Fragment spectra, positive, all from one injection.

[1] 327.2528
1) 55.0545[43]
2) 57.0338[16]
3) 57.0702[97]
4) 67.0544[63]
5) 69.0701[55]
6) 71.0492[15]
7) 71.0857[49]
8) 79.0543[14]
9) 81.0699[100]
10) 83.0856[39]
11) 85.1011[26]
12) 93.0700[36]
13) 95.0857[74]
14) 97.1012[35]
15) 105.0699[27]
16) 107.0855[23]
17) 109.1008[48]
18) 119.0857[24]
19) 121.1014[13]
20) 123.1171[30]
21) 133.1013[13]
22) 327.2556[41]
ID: Small ions: 123.1171 C9H15+, 121.1014 C9H13+, 119.0857 C9H11+, 109.1008 C8H13+, 107.0855 C8H11+, 105.0699 C8H9+, 97.1012 C7H13+, 95.0857 C7H11+, 93.0700 C7H9+, 85.1011 C6H13+, 83.0856 C6H11+, 81.0699 C6H9+, 79.0543 C6H7+, 71.0857 C5H11+, 71.0492 C4H7O+, 69.0701 C5H9+, 67.0544 C5H7+, 57.0702 C4H9+, 57.0338 C3H5O+, 55.0545 C4H7+. Retention 0.2 min.

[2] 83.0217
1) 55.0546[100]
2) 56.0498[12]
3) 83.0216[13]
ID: Ion formula probably CH4N2NaO+. This scan alone may not settle the call. Retention 0.3 min.

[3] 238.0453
1) 60.0447[3]
2) 61.0110[4]
3) 70.0651[2]
4) 72.0808[2]
5) 84.0443[2]
6) 84.0809[9] C5H10N+
7) 86.0964[2]
8) 115.0369[2]
9) 126.0220[2]
10) 129.1021[4]
11) 153.0201[2]
12) 166.0022[11]
13) 169.9860[12]
14) 176.9927[15] C3H7NaO5P+ loss of C2H7NO
15) 178.0149[5]
16) 184.0128[9]
17) 192.0178[5]
18) 192.1018[2]
19) 195.0032[100] C3H9NaO6P+ loss of C2H5N
20) 208.0017[2]
21) 210.0276[5]
22) 238.0455[22] C5H14NNaO6P+ precursor
ID: [M+Na]+ of C5H14NO6P; best candidate, uncertain: glycerol-3-phosphoethanolamine, NCCOP(=O)(O)OCC(O)CO. Retention 0.4 min.
Candidates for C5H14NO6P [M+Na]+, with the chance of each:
glycerol-3-phosphoethanolamine, NCCOP(=O)(O)OCC(O)CO 58%
other 42%

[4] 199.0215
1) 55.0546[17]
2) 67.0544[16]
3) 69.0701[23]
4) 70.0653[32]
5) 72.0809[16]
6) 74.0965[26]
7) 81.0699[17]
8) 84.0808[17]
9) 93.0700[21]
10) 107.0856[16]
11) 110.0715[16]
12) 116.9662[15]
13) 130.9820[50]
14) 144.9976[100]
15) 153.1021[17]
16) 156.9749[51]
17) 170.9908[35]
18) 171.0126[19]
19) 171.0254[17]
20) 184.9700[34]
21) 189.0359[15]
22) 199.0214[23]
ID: Losses from the precursor: C2H4 to 170.9908, C3H6 to 156.9749. Retention 0.4 min.

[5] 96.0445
1) 56.9652[4]
2) 68.0133[1] C3H2NO+ loss of C2H4
3) 68.0497[14] C4H6N+ loss of CO
4) 68.0575[2]
5) 75.0099[1]
6) 78.0339[1] C5H4N+ loss of H2O
7) 81.0575[1]
8) 84.0153[2]
9) 96.0445[100] C5H6NO+ precursor
ID: Ion C5H6NO+, likely [M+H]+ of C5H5NO; structure open. Retention 0.5 min.
Candidates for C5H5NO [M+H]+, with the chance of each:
3-hydroxypyridine, Oc1cccnc1 40%
4-Pyridinol, O=c1cc[nH]cc1 6%
1H-Pyrrole-2-carbaldehyde, O=Cc1ccc[nH]1 5%
other 49%

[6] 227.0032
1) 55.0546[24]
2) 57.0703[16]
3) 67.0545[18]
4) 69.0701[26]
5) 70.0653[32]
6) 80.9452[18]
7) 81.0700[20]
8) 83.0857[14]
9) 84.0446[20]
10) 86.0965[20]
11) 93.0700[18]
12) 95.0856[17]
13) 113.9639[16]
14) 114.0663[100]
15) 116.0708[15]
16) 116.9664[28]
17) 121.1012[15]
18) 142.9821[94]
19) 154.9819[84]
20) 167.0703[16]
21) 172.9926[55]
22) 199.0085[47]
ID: Losses from the precursor: CO to 199.0085, C6H10O4 to 80.9452. Retention 1.0 min.

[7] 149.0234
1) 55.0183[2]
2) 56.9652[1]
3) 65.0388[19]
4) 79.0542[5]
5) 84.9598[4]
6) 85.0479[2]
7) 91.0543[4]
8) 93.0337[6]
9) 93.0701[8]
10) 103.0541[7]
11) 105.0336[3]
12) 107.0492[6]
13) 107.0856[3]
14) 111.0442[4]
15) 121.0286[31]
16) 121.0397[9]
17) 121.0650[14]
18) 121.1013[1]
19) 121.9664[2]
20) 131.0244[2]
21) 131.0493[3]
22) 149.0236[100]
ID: Ion formula C8H5O3+; adduct and structure open. May be an in-source fragment. Retention 1.7 min.

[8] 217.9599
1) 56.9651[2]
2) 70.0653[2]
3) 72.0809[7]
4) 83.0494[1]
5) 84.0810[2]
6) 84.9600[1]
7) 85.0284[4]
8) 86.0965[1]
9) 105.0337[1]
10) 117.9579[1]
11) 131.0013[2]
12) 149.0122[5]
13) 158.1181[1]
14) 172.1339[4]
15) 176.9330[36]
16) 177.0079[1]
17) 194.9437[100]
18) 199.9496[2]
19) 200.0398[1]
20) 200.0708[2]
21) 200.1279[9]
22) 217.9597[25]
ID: Reads as salt cluster ion (C4H7NO3NaK2+). Retention 2.1 min.

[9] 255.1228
1) 55.0547[11] C4H7+
2) 57.0702[16] C4H9+
3) 67.0544[9] C5H7+
4) 69.0701[13] C5H9+
5) 71.0858[8] C5H11+
6) 72.0809[13]
7) 79.0541[6] C6H7+
8) 81.0700[11] C6H9+
9) 83.0856[9] C6H11+
10) 85.0285[10] C4H5O2+
11) 93.0700[8] C7H9+
12) 95.0856[9] C7H11+
13) 97.1013[4] C7H13+
14) 105.0336[49] C7H5O+
15) 107.0854[6] C8H11+
16) 109.1011[5] C8H13+
17) 111.1168[5] C8H15+
18) 130.1590[8]
19) 149.0598[100] C9H9O2+
20) 154.1227[15]
21) 171.1502[6]
22) 219.2106[5]
ID: Ion formula probably C13H19O5+. Retention 2.6 min.

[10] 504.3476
1) 55.0546[8] C4H7+
2) 60.0811[6] C3H10N+
3) 67.0544[8] C5H7+
4) 69.0700[7] C5H9+
5) 71.0731[21]
6) 79.0543[3]
7) 81.0700[7] C6H9+
8) 83.0856[4]
9) 86.0965[98] C5H12N+
10) 93.0699[4]
11) 95.0856[6] C7H11+
12) 98.9842[10] H4O4P+
13) 104.1070[29] C5H14NO+
14) 121.1012[3]
15) 124.9999[38] C2H6O4P+
16) 136.9999[3]
17) 163.0155[19] C5H8O4P+
18) 181.0262[6] C5H10O5P+
19) 184.0735[16] C5H15NO4P+
20) 363.2892[9] C23H39O3+
21) 445.2734[4] C23H42O6P+ loss of C3H9N
22) 504.3455[100] C26H51NO6P+ precursor
ID: Ion formula probably C26H51NO6P+. Class: Glycerophospholipids. Retention 3.0 min.

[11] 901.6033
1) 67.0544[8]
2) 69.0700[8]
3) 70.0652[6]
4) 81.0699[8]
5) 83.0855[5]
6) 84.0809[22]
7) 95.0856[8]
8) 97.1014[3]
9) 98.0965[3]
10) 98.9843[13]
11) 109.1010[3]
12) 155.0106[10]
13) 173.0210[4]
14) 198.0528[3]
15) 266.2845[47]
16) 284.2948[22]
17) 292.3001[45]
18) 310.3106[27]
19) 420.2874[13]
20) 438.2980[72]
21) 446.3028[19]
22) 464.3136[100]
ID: Small ions: 95.0856 C7H11+, 84.0809 C5H10N+, 81.0699 C6H9+, 70.0652 C4H8N+, 69.0700 C5H9+, 67.0544 C5H7+. Possible markers: 84.0809 (lysine or pipecolate immonium). Retention 3.0 min.

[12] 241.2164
1) 55.0546[63] C4H7+
2) 57.0703[37] C4H9+
3) 67.0544[38] C5H7+
4) 69.0701[100] C5H9+
5) 71.0857[18] C5H11+
6) 79.0542[23] C6H7+
7) 81.0700[48] C6H9+
8) 83.0855[41] C6H11+
9) 84.0445[15]
10) 93.0700[44] C7H9+
11) 95.0857[55] C7H11+
12) 97.0649[25] C6H9O+
13) 97.1013[37] C7H13+
14) 107.0857[39] C8H11+
15) 109.1012[41] C8H13+
16) 111.0807[21] C7H11O+
17) 121.1013[55] C9H13+
18) 135.1170[43]
19) 149.1326[23]
20) 191.1794[81] C14H23+ loss of CH6O2
21) 209.1903[49] C14H25O+ loss of CH4O
22) 241.2145[22] C15H29O2+ precursor
ID: Ion C15H29O2+, likely [M+H]+ of C15H28O2; structure open. Class: Fatty Acyls. Retention 3.1 min.

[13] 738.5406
1) 55.0545[31] C4H7+
2) 57.0702[24] C4H9+
3) 67.0545[35] C5H7+
4) 69.0337[21] C4H5O+
5) 69.0701[26] C5H9+
6) 71.0731[21]
7) 71.0855[11] C5H11+
8) 79.0543[21] C6H7+
9) 81.0699[32] C6H9+
10) 83.0856[20] C6H11+
11) 86.0965[100] C5H12N+
12) 91.0542[13] C7H7+
13) 93.0699[22] C7H9+
14) 95.0854[26] C7H11+
15) 124.9999[16]
16) 146.9818[64] C2H5NaO4P+
17) 184.0734[69]
18) 361.2739[16] C23H37O3+
19) 533.4875[12]
20) 555.4716[12]
21) 679.4677[35] C37H69NaO7P+ loss of C3H9N
22) 738.5437[22] C40H78NNaO7P+ precursor
ID: Ion formula probably C40H78NNaO7P+. Class: Glycerophospholipids. Retention 5.6 min.

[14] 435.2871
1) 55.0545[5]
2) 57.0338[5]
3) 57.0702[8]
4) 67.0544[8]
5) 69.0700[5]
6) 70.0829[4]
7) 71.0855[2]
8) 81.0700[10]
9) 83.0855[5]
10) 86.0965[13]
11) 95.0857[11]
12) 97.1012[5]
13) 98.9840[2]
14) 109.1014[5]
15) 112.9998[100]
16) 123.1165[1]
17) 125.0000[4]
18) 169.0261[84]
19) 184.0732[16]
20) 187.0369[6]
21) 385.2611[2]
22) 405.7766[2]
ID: Small ions: 109.1014 C8H13+, 95.0857 C7H11+, 86.0965 C5H12N+, 83.0855 C6H11+, 81.0700 C6H9+, 69.0700 C5H9+, 67.0544 C5H7+, 57.0702 C4H9+. Retention 5.7 min.

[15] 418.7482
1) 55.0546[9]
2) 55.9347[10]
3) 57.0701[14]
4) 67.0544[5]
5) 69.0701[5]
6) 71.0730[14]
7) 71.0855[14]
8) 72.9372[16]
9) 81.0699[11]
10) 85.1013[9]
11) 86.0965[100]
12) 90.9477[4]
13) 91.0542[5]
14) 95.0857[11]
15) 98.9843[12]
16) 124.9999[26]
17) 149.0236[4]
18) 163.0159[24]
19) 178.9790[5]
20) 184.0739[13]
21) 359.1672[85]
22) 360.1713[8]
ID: Small ions: 95.0857 C7H11+, 91.0542 C7H7+, 86.0965 C5H12N+, 85.1013 C6H13+, 81.0699 C6H9+, 71.0855 C5H11+, 67.0544 C5H7+, 57.0701 C4H9+, 55.0546 C4H7+. Retention 5.9 min.

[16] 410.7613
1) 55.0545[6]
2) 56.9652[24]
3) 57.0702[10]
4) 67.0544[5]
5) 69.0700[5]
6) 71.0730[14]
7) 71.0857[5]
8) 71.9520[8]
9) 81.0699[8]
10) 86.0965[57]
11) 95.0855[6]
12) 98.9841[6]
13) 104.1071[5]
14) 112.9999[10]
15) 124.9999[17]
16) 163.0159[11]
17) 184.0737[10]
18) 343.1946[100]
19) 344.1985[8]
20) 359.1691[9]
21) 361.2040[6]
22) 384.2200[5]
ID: Small ions: 104.1071 C5H14NO+, 95.0855 C7H11+, 86.0965 C5H12N+, 81.0699 C6H9+, 67.0544 C5H7+, 57.0702 C4H9+, 55.0545 C4H7+. Retention 5.9 min.

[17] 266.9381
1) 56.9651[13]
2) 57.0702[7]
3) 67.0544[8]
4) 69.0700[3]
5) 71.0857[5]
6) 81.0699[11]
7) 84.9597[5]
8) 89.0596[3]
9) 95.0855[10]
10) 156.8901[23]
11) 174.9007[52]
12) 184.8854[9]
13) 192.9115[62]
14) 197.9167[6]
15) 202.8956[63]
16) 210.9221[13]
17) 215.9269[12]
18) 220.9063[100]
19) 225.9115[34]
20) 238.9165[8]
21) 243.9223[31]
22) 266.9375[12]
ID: Likely inorganic or metal-containing ion. Retention 6.0 min.

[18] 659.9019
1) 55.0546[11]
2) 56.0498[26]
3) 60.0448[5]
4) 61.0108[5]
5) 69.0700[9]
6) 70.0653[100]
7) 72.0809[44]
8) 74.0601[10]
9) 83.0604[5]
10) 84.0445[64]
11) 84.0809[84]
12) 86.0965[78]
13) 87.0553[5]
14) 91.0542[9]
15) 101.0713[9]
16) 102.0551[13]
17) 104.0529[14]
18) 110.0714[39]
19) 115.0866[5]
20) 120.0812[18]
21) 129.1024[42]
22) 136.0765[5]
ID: Small ions: 129.1024 C6H13N2O+, 120.0812 C8H10N+, 115.0866 C5H11N2O+, 110.0714 C5H8N3+, 102.0551 C4H8NO2+, 101.0713 C4H9N2O+, 91.0542 C7H7+, 86.0965 C5H12N+, 84.0809 C5H10N+, 84.0445 C4H6NO+, 83.0604 C4H7N2+, 74.0601 C3H8NO+, 72.0809 C4H10N+, 70.0653 C4H8N+, 69.0700 C5H9+, 56.0498 C3H6N+, 55.0546 C4H7+. Possible markers: 120.0812 (phenylalanine immonium), 110.0714 (histidine immonium), 86.0965 (leucine or isoleucine immonium). Retention 6.0 min.

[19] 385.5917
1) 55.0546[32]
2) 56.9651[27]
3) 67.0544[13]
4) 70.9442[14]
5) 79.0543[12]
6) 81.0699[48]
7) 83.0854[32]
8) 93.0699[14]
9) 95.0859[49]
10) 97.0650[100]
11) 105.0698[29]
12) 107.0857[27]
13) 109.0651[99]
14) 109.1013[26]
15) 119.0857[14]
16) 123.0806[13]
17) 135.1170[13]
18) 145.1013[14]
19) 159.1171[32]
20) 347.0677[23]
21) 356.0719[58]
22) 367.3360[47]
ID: Small ions: 159.1171 C12H15+, 145.1013 C11H13+, 135.1170 C10H15+, 123.0806 C8H11O+, 119.0857 C9H11+, 109.1013 C8H13+, 109.0651 C7H9O+, 107.0857 C8H11+, 105.0698 C8H9+, 97.0650 C6H9O+, 95.0859 C7H11+, 93.0699 C7H9+, 83.0854 C6H11+, 81.0699 C6H9+, 79.0543 C6H7+, 67.0544 C5H7+, 55.0546 C4H7+. Retention 6.2 min.

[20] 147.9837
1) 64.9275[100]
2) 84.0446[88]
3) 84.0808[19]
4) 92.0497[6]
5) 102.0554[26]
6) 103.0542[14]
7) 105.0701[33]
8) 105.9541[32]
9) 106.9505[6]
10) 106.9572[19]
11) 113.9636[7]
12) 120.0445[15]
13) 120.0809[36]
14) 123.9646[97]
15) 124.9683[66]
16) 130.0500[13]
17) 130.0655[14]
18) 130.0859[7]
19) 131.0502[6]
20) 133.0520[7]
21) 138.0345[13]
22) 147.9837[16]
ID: Likely inorganic or metal-containing ion. Retention 6.3 min.

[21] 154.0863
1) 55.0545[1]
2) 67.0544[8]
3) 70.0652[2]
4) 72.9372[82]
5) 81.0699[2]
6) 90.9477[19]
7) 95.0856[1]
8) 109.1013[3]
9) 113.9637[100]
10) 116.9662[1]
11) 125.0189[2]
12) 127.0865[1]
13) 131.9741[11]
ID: Ion formula C8H12NO2+; adduct and structure open. This scan alone may not settle the call. Some main peaks are unassigned, so the spectrum may be mixed. Retention 6.9 min.

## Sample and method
Sample origin: Mus musculus
Acquired on: Q Exactive
Study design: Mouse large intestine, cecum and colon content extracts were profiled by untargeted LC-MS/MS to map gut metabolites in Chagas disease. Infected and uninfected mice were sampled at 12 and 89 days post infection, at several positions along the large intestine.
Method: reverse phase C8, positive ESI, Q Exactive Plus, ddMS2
Treatment: uninfected control
Time: 12 days post infection
Setting: 2.5 cm from anus
Health: healthy
Material: large intestine tissue
Title: Mice GIMap Large-Intestine Positive
MassIVE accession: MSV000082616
